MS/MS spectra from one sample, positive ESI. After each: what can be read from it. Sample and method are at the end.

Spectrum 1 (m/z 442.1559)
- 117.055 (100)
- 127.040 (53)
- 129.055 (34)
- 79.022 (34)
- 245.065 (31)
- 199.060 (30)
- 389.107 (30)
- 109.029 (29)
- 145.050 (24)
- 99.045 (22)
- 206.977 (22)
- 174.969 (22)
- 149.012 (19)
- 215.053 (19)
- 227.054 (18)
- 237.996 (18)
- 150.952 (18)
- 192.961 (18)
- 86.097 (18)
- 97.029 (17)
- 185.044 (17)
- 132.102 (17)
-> By mass alone: 129.055 C6H9O3+, 127.040 C6H7O3+, 117.055 C5H9O3+, 109.029 C6H5O2+, 99.045 C5H7O2+, 97.029 C5H5O2+, 86.097 C5H12N+. Observed at 1.7 min.

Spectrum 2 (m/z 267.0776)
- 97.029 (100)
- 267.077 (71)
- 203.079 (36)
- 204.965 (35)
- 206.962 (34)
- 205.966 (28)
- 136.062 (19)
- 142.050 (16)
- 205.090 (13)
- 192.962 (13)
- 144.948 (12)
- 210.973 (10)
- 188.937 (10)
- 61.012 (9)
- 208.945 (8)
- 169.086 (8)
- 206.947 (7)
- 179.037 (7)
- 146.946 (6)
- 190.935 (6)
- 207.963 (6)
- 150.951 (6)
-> Likely formula C10H16N2O3S ([M+Na]+, ion C10H16N2NaO3S+). This ion alone may not settle the call. Observed at 1.7 min.
Fragment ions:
  267.077: C10H16N2NaO3S+ (precursor)
  203.079: C9H12N2NaO2+ loss of CH4OS
  169.086: C9H13O3+ loss of CH3N2NaS
  142.050: C6H8NO3+
  97.029: C5H5O2+
  61.012: C2H5S+

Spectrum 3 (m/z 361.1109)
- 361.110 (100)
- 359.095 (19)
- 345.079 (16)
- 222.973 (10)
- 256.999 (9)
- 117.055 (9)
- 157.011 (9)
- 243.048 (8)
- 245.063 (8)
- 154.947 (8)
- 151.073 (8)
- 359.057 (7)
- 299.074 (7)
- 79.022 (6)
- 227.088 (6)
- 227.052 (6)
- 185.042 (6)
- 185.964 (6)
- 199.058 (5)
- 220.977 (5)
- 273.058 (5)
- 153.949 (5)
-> By mass alone: 117.055 C5H9O3+. Observed at 1.7 min.

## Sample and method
Sample origin: Fusarium fujikuroi
Mass spectrometer: Q Exactive
Treatment: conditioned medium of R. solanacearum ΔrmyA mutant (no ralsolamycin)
Material: culture extract
Medium: low-nitrogen ICI medium (6 mM NH4NO3)
Project: Fusarium
Tags: Co-Culture 10% ICI 100% ICI
